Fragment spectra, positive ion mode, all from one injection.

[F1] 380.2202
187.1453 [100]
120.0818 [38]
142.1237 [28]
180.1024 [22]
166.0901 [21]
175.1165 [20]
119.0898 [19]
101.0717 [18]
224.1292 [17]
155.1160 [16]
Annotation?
Tentative composition C19H30N3O5+. tR 235 s.
Peak assignments: 224.1292: C12H18NO3+ (C7H12N2O2 lost); 187.1453: C9H19N2O2+ (C10H11NO3 lost); 180.1024: C10H14NO2+; 142.1237: C8H16NO+; 120.0818: C8H10N+; 101.0717: C4H9N2O+
Ranked candidates for C19H29N3O5 [M+H]+: 15% Thr-Leu-Phe, CC(C)CC(NC(=O)C(N)C(C)O)C(=O)NC(Cc1ccccc1)C(=O)O; 7% Leu-Thr-Phe, CC(C)CC(N)C(=O)NC(C(=O)NC(Cc1ccccc1)C(=O)O)C(C)O; 6% Thr-Ile-Phe, CCC(C)C(NC(=O)C(N)C(C)O)C(=O)NC(Cc1ccccc1)C(=O)O; 3% Ile-Thr-Phe, CCC(C)C(N)C(=O)NC(C(=O)NC(Cc1ccccc1)C(=O)O)C(C)O; 69% none of these

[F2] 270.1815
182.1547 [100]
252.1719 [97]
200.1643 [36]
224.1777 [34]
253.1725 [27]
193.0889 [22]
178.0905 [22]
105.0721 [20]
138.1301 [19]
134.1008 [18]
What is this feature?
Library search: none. Ranked ion formulas (unconfirmed): C13H24N3O3+ (44% of fragment height). The first would be C13H23N3O3 as [M+H]+. Assuming C13H24N3O3+: assigned ions: 252.1719 C13H22N3O2+, 224.1777 C12H22N3O+, 200.1643 C11H22NO2+, 182.1547 C11H20NO+. Losses from the precursor: H2O to 252.1719. tR 241 s.

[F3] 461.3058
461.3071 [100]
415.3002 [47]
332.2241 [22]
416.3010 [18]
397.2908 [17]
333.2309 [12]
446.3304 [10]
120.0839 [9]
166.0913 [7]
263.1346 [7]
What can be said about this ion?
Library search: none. No formula scored well. Losses from the precursor: CH2O2 to 415.3002, CH2O2 + H2O to 397.2908. tR 243 s.

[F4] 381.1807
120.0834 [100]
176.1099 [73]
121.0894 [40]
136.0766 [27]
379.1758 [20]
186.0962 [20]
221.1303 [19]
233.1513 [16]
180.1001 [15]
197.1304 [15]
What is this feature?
Tentative composition C22H25N2O4+. A better scan would help confirm this. Some main peaks are unassigned, so the spectrum may be mixed. tR 247 s.

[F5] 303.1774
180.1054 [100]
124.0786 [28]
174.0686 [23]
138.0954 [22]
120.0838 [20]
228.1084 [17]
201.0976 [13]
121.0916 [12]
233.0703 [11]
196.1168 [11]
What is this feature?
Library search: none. No formula scored well. tR 252 s.

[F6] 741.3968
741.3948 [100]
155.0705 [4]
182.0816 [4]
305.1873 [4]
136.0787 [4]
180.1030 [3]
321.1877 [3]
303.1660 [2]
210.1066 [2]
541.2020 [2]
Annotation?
Tentatively CCC(C)C(NC(=O)C1CCCN1C(=O)CNC(=O)C1CCCN1C(=O)C(N)Cc1ccccc1)C(=O)N1CCCC1C(=O)NC(CC(N)=O)C(=O)O or a related isomer (C36H52N8O9, [M+H]+). Likely class: Polypeptides. A better scan would help confirm this. tR 257 s.
Peak assignments: 741.3948: precursor; 541.2020: C25H29N6O8+; 305.1873: C17H25N2O3+; 182.0816: C9H12NO3+; 180.1030: C10H14NO2+; 155.0705: C8H11O3+
Ranked candidates for C36H52N8O9 [M+H]+: 62% CCC(C)C(NC(=O)C1CCCN1C(=O)CNC(=O)C1CCCN1C(=O)C(N)Cc1ccccc1)C(=O)N1CCCC1C(=O)NC(CC(N)=O)C(=O)O; 38% none of these

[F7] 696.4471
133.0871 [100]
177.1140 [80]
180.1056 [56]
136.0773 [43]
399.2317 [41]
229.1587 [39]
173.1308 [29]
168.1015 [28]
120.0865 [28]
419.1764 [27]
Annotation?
Tentative composition C30H66NO16+. A better scan would help confirm this. tR 259 s.
Peak assignments: 229.1587: C16H21O+; 177.1140: C8H17O4+; 168.1015: C9H14NO2+; 133.0871: C6H13O3+

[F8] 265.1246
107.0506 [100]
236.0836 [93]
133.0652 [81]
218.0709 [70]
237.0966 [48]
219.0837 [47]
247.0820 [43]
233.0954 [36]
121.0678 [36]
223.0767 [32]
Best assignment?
Tentative composition C18H17O2+. Some main peaks are unassigned, so the spectrum may be mixed. tR 259 s.

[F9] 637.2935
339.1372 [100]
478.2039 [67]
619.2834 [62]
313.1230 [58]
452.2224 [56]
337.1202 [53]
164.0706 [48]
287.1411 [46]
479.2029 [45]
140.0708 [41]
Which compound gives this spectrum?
Ion C33H41N4O9+, likely [M+H]+ of C33H40N4O9; structure open. A better scan would help confirm this. tR 261 s.
Peak assignments: 619.2834: C33H39N4O8+ (H2O lost); 479.2029: C23H31N2O9+ (C10H10N2 lost); 478.2039: C31H28NO4+ (C2H13N3O5 lost); 287.1411: C16H19N2O3+; 164.0706: C9H10NO2+; 140.0708: C7H10NO2+

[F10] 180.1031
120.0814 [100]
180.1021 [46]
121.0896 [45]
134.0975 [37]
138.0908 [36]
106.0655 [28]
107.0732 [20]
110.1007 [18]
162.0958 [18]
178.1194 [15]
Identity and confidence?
Ion C10H14NO2+, likely [M+H]+ of C10H13NO2; structure open. tR 263 s.
Peak assignments: 180.1021: precursor; 138.0908: C8H12NO+ (C2H2O lost); 134.0975: C9H12N+ (CH2O2 lost); 120.0814: C8H10N+ (C2H4O2 lost); 106.0655: C7H8N+ (C3H6O2 lost)

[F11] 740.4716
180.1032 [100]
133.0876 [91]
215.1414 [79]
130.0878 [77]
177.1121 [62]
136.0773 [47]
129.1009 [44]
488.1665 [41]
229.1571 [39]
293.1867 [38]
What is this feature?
Tentative composition C32H70NO17+. A better scan would help confirm this. tR 266 s.
Peak assignments: 180.1032: C10H14NO2+; 177.1121: C8H17O4+; 133.0876: C6H13O3+

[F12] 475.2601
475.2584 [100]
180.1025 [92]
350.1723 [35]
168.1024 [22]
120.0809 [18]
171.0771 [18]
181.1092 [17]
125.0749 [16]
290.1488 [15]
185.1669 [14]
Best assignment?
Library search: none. No formula scored well. tR 268 s.

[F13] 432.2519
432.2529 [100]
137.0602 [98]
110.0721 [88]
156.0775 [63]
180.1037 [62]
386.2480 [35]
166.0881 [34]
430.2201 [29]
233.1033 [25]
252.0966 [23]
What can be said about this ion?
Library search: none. Ranked ion formulas (unconfirmed): C23H34N3O5+ (71% of fragment height). The first would be C23H33N3O5 as [M+H]+. Assuming C23H34N3O5+: main product ions: 386.2480 C22H32N3O3+, 252.0966 C11H14N3O4+, 180.1037 C10H14NO2+, 166.0881 C9H12NO2+, 156.0775 C6H10N3O2+, 137.0602 C8H9O2+, 110.0721 C5H8N3+. tR 269 s.

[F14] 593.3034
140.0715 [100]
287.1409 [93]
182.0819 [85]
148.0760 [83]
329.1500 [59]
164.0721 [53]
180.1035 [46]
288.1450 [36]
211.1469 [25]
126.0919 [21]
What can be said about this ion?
Tentative composition C32H41N4O7+. A better scan would help confirm this. tR 270 s.
Peak assignments: 329.1500: C18H21N2O4+; 287.1409: C16H19N2O3+; 211.1469: C16H19+; 182.0819: C9H12NO3+; 180.1035: C10H14NO2+; 164.0721: C9H10NO2+; 148.0760: C9H10NO+; 140.0715: C7H10NO2+; 126.0919: C7H12NO+

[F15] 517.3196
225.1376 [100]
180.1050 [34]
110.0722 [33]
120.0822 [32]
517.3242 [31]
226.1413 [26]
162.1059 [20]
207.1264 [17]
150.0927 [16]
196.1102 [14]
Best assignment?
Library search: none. No formula scored well. Small ions: 150.0927 C9H12NO+, 120.0822 C8H10N+. Often a marker: 120.0822 (phenylalanine immonium); isomers are possible. tR 273 s.

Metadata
Listed for the study as a whole: Homo sapiens, Rattus norvegicus
MS platform: maXis
Preparation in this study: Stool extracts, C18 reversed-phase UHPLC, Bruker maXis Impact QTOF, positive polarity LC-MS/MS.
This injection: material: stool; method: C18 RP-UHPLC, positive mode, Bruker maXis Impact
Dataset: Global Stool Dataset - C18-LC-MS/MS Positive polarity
